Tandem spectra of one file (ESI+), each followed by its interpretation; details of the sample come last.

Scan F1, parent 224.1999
224.1998 999 C14H26NO+ (precursor)
168.1377 441 C10H18NO+ (C4H8 lost)
81.0328 347 C5H5O+
98.0578 246 C5H8NO+
109.0994 175 C8H13+
123.1162 149 C9H15+
107.0841 132 C8H11+
154.1207 120 C9H16NO+ (C5H10 lost)
95.0478 98 C6H7O+
100.1108 96 C6H14N+
126.0900 81 C7H12NO+ (C7H14 lost)
81.0705 78
169.1414 77
151.1099 71 C10H15O+ (C4H11N lost)
What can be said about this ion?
Probably FA 10:2 amide of isobutylamine, C14H25NO, as [M+H]+. Retention 5.3 min.

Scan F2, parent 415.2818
415.2809 999 C24H40NaO4+ (precursor)
413.2661 870
357.2799 272
107.0843 227 C8H11+
147.1147 208 C11H15+
135.1163 205 C10H15+
133.0995 195 C10H13+
105.0684 192 C8H9+
397.3086 176
161.1317 176 C12H17+
159.1150 168 C12H15+
121.0993 164 C9H13+
215.1774 154 C16H23+
135.0797 149 C9H11O+
What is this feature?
Tentative composition C24H40NaO4+. Class: Steroids and steroid derivatives. Retention 5.4 min.

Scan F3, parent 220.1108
143.0711 999 C10H9N+•
128.0606 643 C10H8+•
220.1107 616 C16H14N+ (precursor)
115.0526 398 C9H7+
92.0485 265 C6H6N+
142.0635 221 C10H8N+ (piece *N=C1CC=Cc2ccccc21)
203.0836 100 C16H11+ (NH3 lost)
205.0874 92
204.0814 91
218.0951 71
144.0746 65
129.0632 60
202.0763 57
116.0581 56
Best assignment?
Likely N-phenyl-2H-naphthalen-1-imine, C1=Cc2ccccc2C(=Nc2ccccc2)C1 (C16H13N, [M+H]+). Class: Naphthalenes. Retention 5.6 min.
Ranked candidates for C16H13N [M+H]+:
N-phenyl-2H-naphthalen-1-imine, C1=Cc2ccccc2C(=Nc2ccccc2)C1 (72%)
N-phenyl-1H-naphthalen-2-imine, C1=Cc2ccccc2CC1=Nc1ccccc1 (6%)
something else (22%)

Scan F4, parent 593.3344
301.1541 999
180.1004 363 C10H14NO2+
302.1573 187
308.1255 66 C19H18NO3+
181.1037 40
299.1386 28
303.1593 23
309.1295 15
305.1851 15
273.1586 13
What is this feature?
[M+H]+ of C33H44N4O6; best candidate, uncertain: Urobilinogen, CCC1=C(C)C(Cc2[nH]c(Cc3[nH]c(CC4NC(=O)C(C)=C4CC)c(C)c3CCC(=O)O)c(CCC(=O)O)c2C)NC1=O. Class: Tetrapyrroles and derivatives. A better scan would help confirm this. Retention 5.6 min.
Ranked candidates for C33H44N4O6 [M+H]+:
Urobilinogen, CCC1=C(C)C(Cc2[nH]c(Cc3[nH]c(CC4NC(=O)C(C)=C4CC)c(C)c3CCC(=O)O)c(CCC(=O)O)c2C)NC1=O (52%)
something else (48%)

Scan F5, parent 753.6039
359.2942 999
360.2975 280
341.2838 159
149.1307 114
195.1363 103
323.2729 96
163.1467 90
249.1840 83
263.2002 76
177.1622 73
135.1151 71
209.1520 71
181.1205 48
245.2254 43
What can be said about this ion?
The ion is C48H81O6+. Retention 5.8 min.

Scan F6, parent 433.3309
273.2206 999
255.2097 696 C19H27+
161.1302 290 C12H17+
289.2143 235 C19H29O2+
274.2227 209
415.3192 187 C27H43O3+ (H2O lost)
147.1154 171 C11H15+
271.2045 160 C19H27O+
256.2126 150
253.1933 124
159.1145 95 C12H15+
433.3311 84 C27H45O4+ (precursor)
173.1310 70 C13H17+
357.2787 64
What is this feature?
Ion C27H45O4+, likely [M+H]+ of C27H44O4; structure open. Retention 5.9 min.

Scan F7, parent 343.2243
135.0422 999 C8H7O2+
343.2246 379 C20H32NaO3+ (precursor)
86.0939 107
119.0810 101
215.1740 88
341.2105 88
107.0851 87 C8H11+
135.1182 76
95.0848 73 C7H11+
136.0479 73
341.2769 73
112.0759 73
98.1015 72
121.1011 68
What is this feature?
Tentative composition C20H32NaO3+. This ion alone may not settle the call. Retention 5.9 min.

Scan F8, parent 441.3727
165.0893 999 C10H13O2+
121.0995 168 C9H13+
95.0843 165 C7H11+
203.1780 141 C15H23+
133.0989 139 C10H13+
135.1156 135 C10H15+
175.1485 131
163.1469 127 C12H19+
161.1301 123 C12H17+
189.1613 112 C14H21+
229.1949 103
107.0836 103 C8H11+
215.1772 101 C16H23+
119.0832 99 C9H11+
Annotation?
Likely Soyaspongenol C, CC1(C)C=CC2(C)CCC3(C)C(=CCC4C5(C)CCC(O)C(C)(CO)C5CCC43C)C2C1 (C30H48O2, [M+H]+). Class: Prenol lipids. Retention 6.1 min.
Ranked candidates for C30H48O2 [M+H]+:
Soyaspongenol C, CC1(C)C=CC2(C)CCC3(C)C(=CCC4C5(C)CCC(O)C(C)(CO)C5CCC43C)C2C1 (74%)
allobetulone, CC1(C)CCC23CCC4(C)C(CCC5C6(C)CCC(=O)C(C)(C)C6CCC54C)C2C1OC3 (5%)
betulone, C=C(C)C1CCC2(CO)CCC3(C)C(CCC4C5(C)CCC(=O)C(C)(C)C5CCC43C)C12 (4%)
something else (17%)

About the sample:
Sample origin: Homo sapiens
MS platform: maXis
Material: homogenized human fecal material
Method: positive polarity, maXis Q-TOF
Title: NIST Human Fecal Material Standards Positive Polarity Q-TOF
